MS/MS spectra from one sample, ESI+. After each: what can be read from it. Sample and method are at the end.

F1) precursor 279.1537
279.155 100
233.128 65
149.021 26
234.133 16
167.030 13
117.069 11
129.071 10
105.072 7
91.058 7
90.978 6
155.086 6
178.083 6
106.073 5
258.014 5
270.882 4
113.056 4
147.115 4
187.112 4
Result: Ion formula probably C14H24NaO4+. This ion alone may not settle the call. Retention time: 157 s.

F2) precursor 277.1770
277.177 100 C17H25O3+ precursor
221.115 38 C13H17O3+ (C4H8 lost)
235.167 34 C15H23O2+ (C2H2O lost)
161.094 13 C11H13O+
105.070 8 C8H9+
233.133 7
159.117 6 C12H15+
177.090 5 C11H13O2+
117.071 4 C9H9+
203.102 4
236.168 4
183.111 4
131.088 4
191.088 3
222.118 3
159.081 3 C11H11O+
179.106 3 C11H15O2+ (C6H10O lost)
160.117 2
Result: C17H25O3+; most likely C17H24O3 as [M+H]+. No structure assigned. This scan alone may not settle the call. Retention time: 214 s.
Candidates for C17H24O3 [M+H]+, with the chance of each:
(2,6-ditert-butyl-4-formylphenyl) acetate, CC(=O)Oc1c(C(C)(C)C)cc(C=O)cc1C(C)(C)C (0.07)
1-(3,5-ditert-butyl-4-hydroxyphenyl)propane-1,2-dione, CC(=O)C(=O)c1cc(C(C)(C)C)c(O)c(C(C)(C)C)c1 (0.05)
other (0.88)

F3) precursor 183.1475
156.138 100 C9H18NO+ (HCN lost)
72.084 41
183.148 36 C10H19N2O+ precursor
157.142 10
Result: C10H19N2O+; most likely C10H18N2O as [M+H]+. No structure assigned. This scan alone may not settle the call. Retention time: 179 s.
Candidates, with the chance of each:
N-(1-cyano-2-methylpropyl)-3-methylbutanamide, CC(C)CC(=O)NC(C#N)C(C)C as [M+H]+ (0.07)
Valrocemide, CCCC(CCC)C(=O)NCC(N)=O as [M+H-H2O]+ (0.04)
N-(1-cyano-2-methylpropyl)-2,2-dimethylpropanamide, CC(C)C(C#N)NC(=O)C(C)(C)C as [M+H]+ (0.03)
other (0.86)

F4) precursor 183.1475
156.137 100 C9H18NO+ (HCN lost)
72.084 46
183.148 42 C10H19N2O+ precursor
157.142 6
Result: C10H19N2O+; most likely C10H18N2O as [M+H]+. No structure assigned. This scan alone may not settle the call. Retention time: 156 s.
Candidates, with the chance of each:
N-(1-cyano-2-methylpropyl)-3-methylbutanamide, CC(C)CC(=O)NC(C#N)C(C)C as [M+H]+ (0.07)
Valrocemide, CCCC(CCC)C(=O)NCC(N)=O as [M+H-H2O]+ (0.04)
N-(1-cyano-2-methylpropyl)-2,2-dimethylpropanamide, CC(C)C(C#N)NC(=O)C(C)(C)C as [M+H]+ (0.03)
other (0.86)

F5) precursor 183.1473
156.137 100 C9H18NO+ (HCN lost)
72.084 48
183.149 37 C10H19N2O+ precursor
157.141 9
Result: C10H19N2O+; most likely C10H18N2O as [M+H]+. No structure assigned. This scan alone may not settle the call. Retention time: 149 s.
Candidates, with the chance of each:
N-(1-cyano-2-methylpropyl)-3-methylbutanamide, CC(C)CC(=O)NC(C#N)C(C)C as [M+H]+ (0.07)
Valrocemide, CCCC(CCC)C(=O)NCC(N)=O as [M+H-H2O]+ (0.04)
N-(1-cyano-2-methylpropyl)-2,2-dimethylpropanamide, CC(C)C(C#N)NC(=O)C(C)(C)C as [M+H]+ (0.03)
other (0.86)

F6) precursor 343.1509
163.074 100 C10H11O2+
105.034 32 C7H5O+
164.077 14
Result: Tentatively Di(propylene glycol) dibenzoate, CC(COCC(C)OC(=O)c1ccccc1)OC(=O)c1ccccc1 (C20H22O5, [M+H]+). Retention time: 218 s.
Candidates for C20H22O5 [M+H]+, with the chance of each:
Di(propylene glycol) dibenzoate, CC(COCC(C)OC(=O)c1ccccc1)OC(=O)c1ccccc1 (0.61)
2-(2-benzoyloxypropoxy)propyl benzoate, CC(COC(=O)c1ccccc1)OCC(C)OC(=O)c1ccccc1 (0.11)
3-(3-benzoyloxypropoxy)propyl benzoate, O=C(OCCCOCCCOC(=O)c1ccccc1)c1ccccc1 (0.10)
2-(1-benzoyloxypropan-2-yloxy)propyl benzoate, CC(COC(=O)c1ccccc1)OC(C)COC(=O)c1ccccc1 (0.09)
other (0.09)

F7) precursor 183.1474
156.138 100 C9H18NO+ (HCN lost)
72.084 39
183.149 29 C10H19N2O+ precursor
157.142 6
Result: C10H19N2O+; most likely C10H18N2O as [M+H]+. No structure assigned. This scan alone may not settle the call. Retention time: 212 s.
Candidates, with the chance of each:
N-(1-cyano-2-methylpropyl)-3-methylbutanamide, CC(C)CC(=O)NC(C#N)C(C)C as [M+H]+ (0.07)
Valrocemide, CCCC(CCC)C(=O)NCC(N)=O as [M+H-H2O]+ (0.04)
N-(1-cyano-2-methylpropyl)-2,2-dimethylpropanamide, CC(C)C(C#N)NC(=O)C(C)(C)C as [M+H]+ (0.03)
other (0.86)

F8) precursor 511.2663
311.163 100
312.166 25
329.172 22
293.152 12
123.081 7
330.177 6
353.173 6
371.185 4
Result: Ranked ion formulas (unconfirmed): C28H40NaO7+, score 0.14. Retention time: 162 s.

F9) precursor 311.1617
311.162 100 C20H23O3+ precursor
265.158 21 C19H21O+ (CH2O2 lost)
293.153 20 C20H21O2+ (H2O lost)
223.111 11 C16H15O+ (C4H8O2 lost)
251.107 10 C17H15O2+ (C3H8O lost)
281.151 10 C19H21O2+ (CH2O lost)
235.111 10 C17H15O+ (C3H8O2 lost)
263.141 9 C19H19O+ (CH4O2 lost)
251.142 9 C18H19O+ (C2H4O2 lost)
275.140 9 C20H19O+ (2 H2O lost)
195.117 7 C15H15+
265.120 7 C18H17O2+ (C2H6O lost)
249.125 7 C18H17O+ (C2H6O2 lost)
250.128 5
260.119 5
169.098 5
145.102 5 C11H13+
171.115 5 C13H15+
Result: Ion formula probably C20H23O3+. This scan alone may not settle the call. Retention time: 162 s.

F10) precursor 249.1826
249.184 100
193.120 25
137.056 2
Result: Ranked ion formulas (unconfirmed): C16H25O2+, score 0.12. Losses from the precursor: C4H8 to 193.120. Retention time: 195 s.

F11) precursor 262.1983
115.038 100 C5H7O3+
133.049 60 C5H9O4+
73.031 12
245.174 7 C13H25O4+ (NH3 lost)
71.089 5
Result: Ion formula probably C13H28NO4+. This ion alone may not settle the call. Retention time: 204 s.

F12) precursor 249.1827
249.183 100 C16H25O2+ precursor
193.122 25 C12H17O2+ (*c1cc(C(C)=O)cc(C(C)(C)C)c1O)
137.061 2 C8H9O2+
129.029 2
161.105 1
178.087 1
192.986 1
190.071 1
193.076 1
Result: [M+H]+ of C16H24O2, probably 3',5'-Bis(tert-butyl)-4'-hydroxyacetophenone, CC(=O)c1cc(C(C)(C)C)c(O)c(C(C)(C)C)c1. This scan alone may not settle the call. Retention time: 193 s.
Candidates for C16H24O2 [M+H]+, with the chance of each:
3',5'-Bis(tert-butyl)-4'-hydroxyacetophenone, CC(=O)c1cc(C(C)(C)C)c(O)c(C(C)(C)C)c1 (0.77)
1-(3,5-dibutyl-4-hydroxyphenyl)ethanone, CCCCc1cc(C(C)=O)cc(CCCC)c1O (0.03)
other (0.20)

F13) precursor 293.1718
161.096 100 C11H13O+
237.111 65 C13H17O4+ (C4H8 lost)
203.105 54 C13H15O2+ (C4H10O2 lost)
293.173 52 C17H25O4+ precursor
221.116 29 C13H17O3+ (C4H8O lost)
277.178 24
209.116 19 C12H17O3+ (C5H8O lost)
181.049 16 C9H9O4+
238.115 10
238.141 8
191.105 6 C12H15O2+
219.099 5 C13H15O3+ (C4H10O lost)
159.117 5 C12H15+
159.080 4 C11H11O+
Result: C17H25O4+; most likely C17H24O4 as [M+H]+. No structure assigned. Retention time: 214 s.

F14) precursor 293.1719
161.095 100 C11H13O+
237.110 68 C13H17O4+ (C4H8 lost)
203.105 59 C13H15O2+ (C4H10O2 lost)
293.172 46 C17H25O4+ precursor
221.116 29 C13H17O3+ (C4H8O lost)
277.177 27
209.116 20 C12H17O3+ (C5H8O lost)
181.050 16 C9H9O4+
238.115 13
219.100 6 C13H15O3+ (C4H10O lost)
105.072 6
191.110 6
201.126 5 C14H17O+ (C3H8O3 lost)
175.106 5
Result: C17H25O4+; most likely C17H24O4 as [M+H]+. No structure assigned. Retention time: 213 s.

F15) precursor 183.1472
156.137 100 C9H18NO+ (HCN lost)
183.148 50 C10H19N2O+ precursor
72.083 50
157.139 4
Result: C10H19N2O+; most likely C10H18N2O as [M+H]+. No structure assigned. This scan alone may not settle the call. Retention time: 187 s.
Candidates, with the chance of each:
N-(1-cyano-2-methylpropyl)-3-methylbutanamide, CC(C)CC(=O)NC(C#N)C(C)C as [M+H]+ (0.07)
Valrocemide, CCCC(CCC)C(=O)NCC(N)=O as [M+H-H2O]+ (0.04)
N-(1-cyano-2-methylpropyl)-2,2-dimethylpropanamide, CC(C)C(C#N)NC(=O)C(C)(C)C as [M+H]+ (0.03)
other (0.86)

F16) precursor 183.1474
156.138 100 C9H18NO+ (HCN lost)
72.084 41
183.148 32 C10H19N2O+ precursor
157.143 5
Result: C10H19N2O+; most likely C10H18N2O as [M+H]+. No structure assigned. This scan alone may not settle the call. Retention time: 185 s.
Candidates, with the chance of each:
N-(1-cyano-2-methylpropyl)-3-methylbutanamide, CC(C)CC(=O)NC(C#N)C(C)C as [M+H]+ (0.07)
Valrocemide, CCCC(CCC)C(=O)NCC(N)=O as [M+H-H2O]+ (0.04)
N-(1-cyano-2-methylpropyl)-2,2-dimethylpropanamide, CC(C)C(C#N)NC(=O)C(C)(C)C as [M+H]+ (0.03)
other (0.86)

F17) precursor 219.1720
219.174 100 C15H23O+ precursor
135.079 57 C9H11O+ (C6H12 lost)
121.065 22 C8H9O+ (C7H14 lost)
163.107 19
93.073 14
191.177 14 C14H23+ (CO lost)
109.063 12 C7H9O+
201.165 12 C15H21+ (H2O lost)
137.133 11 C10H17+ (C5H6O lost)
177.125 10
159.117 10 C12H15+ (C3H8O lost)
135.115 10 C10H15+ (C5H8O lost)
95.088 9
149.095 8 C10H13O+ (C5H10 lost)
157.112 7
145.101 7 C11H13+ (C4H10O lost)
178.132 5
150.097 4
Result: Ion formula probably C15H23O+. Retention time: 172 s.
Candidates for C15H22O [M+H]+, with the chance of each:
CC1=C2C(=O)C3CCC(C)C2(CC1)C3(C)C (0.14)
CC1CCC=C2CC(=O)C3C(C3(C)C)C21C (0.06)
3,4-dibutyl-1H-cyclopenta[c]furan, CCCCC1=CC=C2COC(CCCC)=C12 (0.05)
other (0.75)

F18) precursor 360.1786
163.074 100 C10H11O2+
105.033 14 C7H5O+
164.077 11
Result: Tentatively Di(propylene glycol) dibenzoate, CC(COCC(C)OC(=O)c1ccccc1)OC(=O)c1ccccc1 (C20H22O5, [M+NH4]+). Likely class: Benzene and substituted derivatives. Retention time: 203 s.
Candidates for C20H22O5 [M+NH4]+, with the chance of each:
Di(propylene glycol) dibenzoate, CC(COCC(C)OC(=O)c1ccccc1)OC(=O)c1ccccc1 (0.63)
2-(2-benzoyloxypropoxy)propyl benzoate, CC(COC(=O)c1ccccc1)OCC(C)OC(=O)c1ccccc1 (0.14)
2-(1-benzoyloxypropan-2-yloxy)propyl benzoate, CC(COC(=O)c1ccccc1)OC(C)COC(=O)c1ccccc1 (0.06)
3-(3-benzoyloxypropoxy)propyl benzoate, O=C(OCCCOCCCOC(=O)c1ccccc1)c1ccccc1 (0.04)
other (0.13)

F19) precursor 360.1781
163.075 100 C10H11O2+
105.034 12 C7H5O+
164.078 10
Result: Tentatively Di(propylene glycol) dibenzoate, CC(COCC(C)OC(=O)c1ccccc1)OC(=O)c1ccccc1 (C20H22O5, [M+NH4]+). Likely class: Benzene and substituted derivatives. Retention time: 218 s.
Candidates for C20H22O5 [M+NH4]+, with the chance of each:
Di(propylene glycol) dibenzoate, CC(COCC(C)OC(=O)c1ccccc1)OC(=O)c1ccccc1 (0.63)
2-(2-benzoyloxypropoxy)propyl benzoate, CC(COC(=O)c1ccccc1)OCC(C)OC(=O)c1ccccc1 (0.14)
2-(1-benzoyloxypropan-2-yloxy)propyl benzoate, CC(COC(=O)c1ccccc1)OC(C)COC(=O)c1ccccc1 (0.06)
3-(3-benzoyloxypropoxy)propyl benzoate, O=C(OCCCOCCCOC(=O)c1ccccc1)c1ccccc1 (0.04)
other (0.13)

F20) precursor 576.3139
293.153 100 C20H21O2+
294.156 29
393.205 18
311.162 14 C20H23O3+
83.051 14 C5H7O+
275.142 10 C20H19O+
381.204 9 C24H29O4+
265.155 6 C19H21O+
Result: [M+NH4]+ of C31H42O9; a weak lead is CC=C(C)C(=O)OCC1(C)C2C3C=C(COC(C)=O)CC4(O)C(=O)C(C)=CC4C3(O)C(C)CC21OC(=O)C(C)C or something close to it. Likely class: Prenol lipids. Retention time: 203 s.
Candidates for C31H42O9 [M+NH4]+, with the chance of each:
CC=C(C)C(=O)OCC1(C)C2C3C=C(COC(C)=O)CC4(O)C(=O)C(C)=CC4C3(O)C(C)CC21OC(=O)C(C)C (0.18)
CC=C(C)C(=O)OC12CC(C)C3(O)C(C=C(COC(C)=O)CC4(O)C(=O)C(C)=CC43)C1C2(C)COC(=O)C(C)C (0.11)
other (0.71)

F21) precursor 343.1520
163.074 100 C10H11O2+
105.034 30 C7H5O+
164.081 10
240.229 8
233.058 6
251.071 6
Result: [M+H]+ of C20H22O5; a weak lead is Di(propylene glycol) dibenzoate, CC(COCC(C)OC(=O)c1ccccc1)OC(=O)c1ccccc1 or something close to it. This scan alone may not settle the call. Retention time: 203 s.
Candidates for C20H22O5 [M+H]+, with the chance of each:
Di(propylene glycol) dibenzoate, CC(COCC(C)OC(=O)c1ccccc1)OC(=O)c1ccccc1 (0.42)
2-(2-benzoyloxypropoxy)propyl benzoate, CC(COC(=O)c1ccccc1)OCC(C)OC(=O)c1ccccc1 (0.04)
other (0.54)

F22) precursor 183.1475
156.138 100 C9H18NO+ (HCN lost)
183.148 37 C10H19N2O+ precursor
72.084 29
157.142 8
Result: C10H19N2O+; most likely C10H18N2O as [M+H]+. No structure assigned. This scan alone may not settle the call. Retention time: 155 s.
Candidates, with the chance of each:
N-(1-cyano-2-methylpropyl)-3-methylbutanamide, CC(C)CC(=O)NC(C#N)C(C)C as [M+H]+ (0.07)
Valrocemide, CCCC(CCC)C(=O)NCC(N)=O as [M+H-H2O]+ (0.04)
N-(1-cyano-2-methylpropyl)-2,2-dimethylpropanamide, CC(C)C(C#N)NC(=O)C(C)(C)C as [M+H]+ (0.03)
other (0.86)

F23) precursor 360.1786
163.075 100 C10H11O2+
105.034 14 C7H5O+
164.078 12
Result: Tentatively Di(propylene glycol) dibenzoate, CC(COCC(C)OC(=O)c1ccccc1)OC(=O)c1ccccc1 (C20H22O5, [M+NH4]+). Likely class: Benzene and substituted derivatives. Retention time: 220 s.
Candidates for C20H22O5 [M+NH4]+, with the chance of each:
Di(propylene glycol) dibenzoate, CC(COCC(C)OC(=O)c1ccccc1)OC(=O)c1ccccc1 (0.63)
2-(2-benzoyloxypropoxy)propyl benzoate, CC(COC(=O)c1ccccc1)OCC(C)OC(=O)c1ccccc1 (0.14)
2-(1-benzoyloxypropan-2-yloxy)propyl benzoate, CC(COC(=O)c1ccccc1)OC(C)COC(=O)c1ccccc1 (0.06)
3-(3-benzoyloxypropoxy)propyl benzoate, O=C(OCCCOCCCOC(=O)c1ccccc1)c1ccccc1 (0.04)
other (0.13)

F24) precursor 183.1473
156.138 100 C9H18NO+ (HCN lost)
72.084 37
183.149 37 C10H19N2O+ precursor
157.142 7
Result: C10H19N2O+; most likely C10H18N2O as [M+H]+. No structure assigned. This scan alone may not settle the call. Retention time: 184 s.
Candidates, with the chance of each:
N-(1-cyano-2-methylpropyl)-3-methylbutanamide, CC(C)CC(=O)NC(C#N)C(C)C as [M+H]+ (0.07)
Valrocemide, CCCC(CCC)C(=O)NCC(N)=O as [M+H-H2O]+ (0.04)
N-(1-cyano-2-methylpropyl)-2,2-dimethylpropanamide, CC(C)C(C#N)NC(=O)C(C)(C)C as [M+H]+ (0.03)
other (0.86)

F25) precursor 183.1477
156.138 100 C9H18NO+ (HCN lost)
72.084 62
183.149 46 C10H19N2O+ precursor
157.140 10
Result: C10H19N2O+; most likely C10H18N2O as [M+H]+. No structure assigned. This scan alone may not settle the call. Retention time: 200 s.

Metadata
Species: Euphorbia fiherenensis
MS platform: Maxis II q-TOF
Preparation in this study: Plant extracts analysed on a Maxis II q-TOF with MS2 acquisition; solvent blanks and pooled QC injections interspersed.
Sample: material: trunk
Dataset: Various plant parts
Repository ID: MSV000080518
